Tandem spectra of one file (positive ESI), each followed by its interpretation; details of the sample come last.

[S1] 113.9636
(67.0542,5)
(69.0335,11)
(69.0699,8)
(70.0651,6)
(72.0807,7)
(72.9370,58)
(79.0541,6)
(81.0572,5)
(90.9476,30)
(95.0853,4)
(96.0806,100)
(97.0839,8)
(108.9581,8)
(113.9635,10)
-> Reads as iron adduct ion (FeC2H4NO+). A better scan would help confirm this. Estimated probability 0.95. tR 13 s.

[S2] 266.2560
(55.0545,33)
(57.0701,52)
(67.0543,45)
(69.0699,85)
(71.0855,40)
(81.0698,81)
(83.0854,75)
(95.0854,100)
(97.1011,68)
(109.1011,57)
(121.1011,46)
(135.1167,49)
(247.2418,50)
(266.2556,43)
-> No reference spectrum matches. No formula scored well. By mass alone: 71.0855 C5H11+, 57.0701 C4H9+, 55.0545 C4H7+. tR 7 s.

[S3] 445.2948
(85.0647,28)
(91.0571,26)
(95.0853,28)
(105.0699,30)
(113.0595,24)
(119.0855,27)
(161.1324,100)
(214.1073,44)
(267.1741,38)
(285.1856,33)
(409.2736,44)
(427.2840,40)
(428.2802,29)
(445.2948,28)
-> C27H41O5+; most likely C27H40O5 as [M+H]+. No structure assigned. Estimated probability 0.89. tR 12 s.
Peaks:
- 85.0647: C5H9O+
- 95.0853: C7H11+
- 105.0699: C8H9+
- 113.0595: C6H9O2+
- 119.0855: C9H11+
- 161.1324: C12H17+
- 267.1741: C19H23O+
- 409.2736: C27H37O3+ (2 H2O lost)
- 427.2840: C27H39O4+ (H2O lost)
- 445.2948: C27H41O5+ (precursor)

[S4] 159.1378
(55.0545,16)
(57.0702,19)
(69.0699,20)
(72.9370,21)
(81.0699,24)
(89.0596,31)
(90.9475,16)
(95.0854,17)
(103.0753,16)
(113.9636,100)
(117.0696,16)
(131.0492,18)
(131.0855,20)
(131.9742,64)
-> C9H19O2+; most likely C9H18O2 as [M+H]+. No structure assigned. tR 9 s.

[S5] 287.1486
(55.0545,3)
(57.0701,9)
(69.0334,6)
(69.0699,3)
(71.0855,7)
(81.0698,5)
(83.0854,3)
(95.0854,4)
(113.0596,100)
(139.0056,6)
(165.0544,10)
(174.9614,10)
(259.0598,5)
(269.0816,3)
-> [M+H]+ of C14H22O6; best candidate, uncertain: C=C(C)C(=O)OCCOCCOCCOC(=O)C(=C)C. Estimated probability 0.56. tR 11 s.
Peaks:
- 57.0701: C4H9+
- 69.0334: C4H5O+
- 71.0855: C5H11+
- 81.0698: C6H9+
- 95.0854: C7H11+
- 113.0596: C6H9O2+
Possible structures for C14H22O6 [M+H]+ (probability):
- C=C(C)C(=O)OCCOCCOCCOC(=O)C(=C)C 56%
- something else 44%

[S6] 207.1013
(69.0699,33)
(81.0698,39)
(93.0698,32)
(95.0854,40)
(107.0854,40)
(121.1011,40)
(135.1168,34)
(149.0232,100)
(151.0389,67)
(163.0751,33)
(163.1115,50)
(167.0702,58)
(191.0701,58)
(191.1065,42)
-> C12H15O3+; most likely C12H14O3 as [M+H]+. No structure assigned. Estimated probability 0.74. tR 10 s.
Peaks:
- 69.0699: C5H9+
- 81.0698: C6H9+
- 93.0698: C7H9+
- 95.0854: C7H11+
- 107.0854: C8H11+
- 121.1011: C9H13+ (C3H2O3 lost)
- 135.1168: C10H15+ (C2O3 lost)
- 149.0232: C8H5O3+ (C4H10 lost)
- 151.0389: C8H7O3+ (C4H8 lost)
- 163.0751: C10H11O2+ (C2H4O lost)
- 163.1115: C11H15O+ (CO2 lost)
- 167.0702: C9H11O3+ (C3H4 lost)
- 191.0701: C11H11O3+ (CH4 lost)

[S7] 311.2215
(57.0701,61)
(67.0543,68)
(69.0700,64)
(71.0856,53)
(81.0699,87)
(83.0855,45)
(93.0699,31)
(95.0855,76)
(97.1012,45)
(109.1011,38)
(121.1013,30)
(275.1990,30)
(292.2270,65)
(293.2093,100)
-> Composition C18H31O4+; not identified further. Estimated probability 1.00. tR 8 s.
Peaks:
- 57.0701: C4H9+
- 67.0543: C5H7+
- 69.0700: C5H9+
- 71.0856: C5H11+
- 81.0699: C6H9+
- 83.0855: C6H11+
- 93.0699: C7H9+
- 95.0855: C7H11+
- 97.1012: C7H13+
- 109.1011: C8H13+
- 121.1013: C9H13+

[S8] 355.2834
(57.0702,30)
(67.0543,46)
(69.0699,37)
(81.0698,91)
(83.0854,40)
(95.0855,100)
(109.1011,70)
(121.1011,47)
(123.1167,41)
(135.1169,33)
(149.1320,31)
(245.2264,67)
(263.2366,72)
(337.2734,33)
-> C21H39O4+; most likely C21H38O4 as [M+H]+. No structure assigned. Estimated probability 0.97. tR 7 s.
Peaks:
- 57.0702: C4H9+
- 67.0543: C5H7+
- 69.0699: C5H9+
- 81.0698: C6H9+
- 83.0854: C6H11+
- 95.0855: C7H11+
- 109.1011: C8H13+
- 121.1011: C9H13+
- 123.1167: C9H15+
- 135.1169: C10H15+
- 149.1320: C11H17+
- 245.2264: C18H29+
- 263.2366: C18H31O+ (C3H8O3 lost)
- 337.2734: C21H37O3+ (H2O lost)

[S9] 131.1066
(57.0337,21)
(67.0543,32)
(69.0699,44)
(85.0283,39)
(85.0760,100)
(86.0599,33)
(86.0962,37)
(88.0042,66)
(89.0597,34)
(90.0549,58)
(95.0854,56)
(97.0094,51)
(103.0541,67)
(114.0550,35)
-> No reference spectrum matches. No formula scored well. Neutral losses: 2 H2O to 95.0854, C3H6 to 89.0597. By mass alone: 89.0597 C4H9O2+, 86.0962 C5H12N+, 86.0599 C4H8NO+, 85.0760 C4H9N2+, 69.0699 C5H9+, 57.0337 C3H5O+. tR 11 s.

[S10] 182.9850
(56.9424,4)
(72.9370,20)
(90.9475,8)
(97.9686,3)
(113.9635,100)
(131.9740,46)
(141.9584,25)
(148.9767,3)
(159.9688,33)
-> Likely inorganic or metal-containing ion. Estimated probability 0.80. tR 13 s.

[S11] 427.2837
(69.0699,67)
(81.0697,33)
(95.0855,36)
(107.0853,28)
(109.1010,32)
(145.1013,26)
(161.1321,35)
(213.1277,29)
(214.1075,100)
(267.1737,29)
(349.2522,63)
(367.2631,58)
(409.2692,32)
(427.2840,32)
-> Composition C27H39O4+; not identified further. Estimated probability 1.00. tR 11 s.
Peaks:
- 69.0699: C5H9+
- 81.0697: C6H9+
- 95.0855: C7H11+
- 107.0853: C8H11+
- 109.1010: C8H13+
- 145.1013: C11H13+
- 161.1321: C12H17+
- 213.1277: C15H17O+
- 267.1737: C19H23O+
- 349.2522: C25H33O+ (C2H6O3 lost)
- 367.2631: C25H35O2+ (C2H4O2 lost)
- 427.2840: C27H39O4+ (precursor)

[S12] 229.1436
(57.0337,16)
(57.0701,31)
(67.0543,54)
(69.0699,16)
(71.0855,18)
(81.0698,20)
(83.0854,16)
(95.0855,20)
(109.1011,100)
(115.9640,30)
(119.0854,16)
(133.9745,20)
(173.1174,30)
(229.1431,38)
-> C12H21O4+; most likely C12H20O4 as [M+H]+. No structure assigned. Estimated probability 0.81. tR 8 s.
Peaks:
- 57.0337: C3H5O+
- 57.0701: C4H9+
- 67.0543: C5H7+
- 69.0699: C5H9+
- 71.0855: C5H11+
- 81.0698: C6H9+
- 83.0854: C6H11+
- 95.0855: C7H11+
- 109.1011: C8H13+
- 119.0854: C9H11+
- 173.1174: C9H17O3+ (C3H4O lost)
- 229.1431: C12H21O4+ (precursor)

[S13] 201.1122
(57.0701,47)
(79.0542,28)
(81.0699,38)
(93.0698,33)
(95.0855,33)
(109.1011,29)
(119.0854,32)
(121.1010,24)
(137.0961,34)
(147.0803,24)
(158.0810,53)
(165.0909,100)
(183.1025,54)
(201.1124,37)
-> C10H17O4+; most likely C10H16O4 as [M+H]+. No structure assigned. Estimated probability 0.86. tR 9 s.
Peaks:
- 57.0701: C4H9+
- 79.0542: C6H7+
- 81.0699: C6H9+
- 93.0698: C7H9+
- 95.0855: C7H11+
- 109.1011: C8H13+ (C2H4O4 lost)
- 119.0854: C9H11+ (CH6O4 lost)
- 121.1010: C9H13+ (CH4O4 lost)
- 137.0961: C9H13O+ (CH2O2 + H2O lost)
- 147.0803: C10H11O+ (3 H2O lost)
- 165.0909: C10H13O2+ (2 H2O lost)
- 201.1124: C10H17O4+ (precursor)

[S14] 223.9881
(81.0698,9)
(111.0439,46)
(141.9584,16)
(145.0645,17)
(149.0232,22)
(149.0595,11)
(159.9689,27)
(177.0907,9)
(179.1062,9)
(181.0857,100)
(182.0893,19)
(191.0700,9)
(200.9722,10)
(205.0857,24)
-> Reads as iron adduct ion (FeC7H8N2O3+). A better scan would help confirm this. Estimated probability 0.91. tR 14 s.

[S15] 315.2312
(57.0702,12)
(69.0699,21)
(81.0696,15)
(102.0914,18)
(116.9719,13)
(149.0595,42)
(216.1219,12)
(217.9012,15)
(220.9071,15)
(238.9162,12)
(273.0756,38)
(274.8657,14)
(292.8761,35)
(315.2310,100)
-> Composition C21H31O2+; not identified further. tR 13 s.

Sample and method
Organism or sample type: Alternaria
Mass spectrometer: Q Exactive
Study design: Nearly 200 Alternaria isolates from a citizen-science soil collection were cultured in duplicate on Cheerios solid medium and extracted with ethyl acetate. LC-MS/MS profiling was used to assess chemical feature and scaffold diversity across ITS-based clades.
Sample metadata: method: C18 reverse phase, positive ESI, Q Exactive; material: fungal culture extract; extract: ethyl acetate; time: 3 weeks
Study: Chemical and Genetic Fungal Diversity
Keywords: LCMS, ALTERNARIA
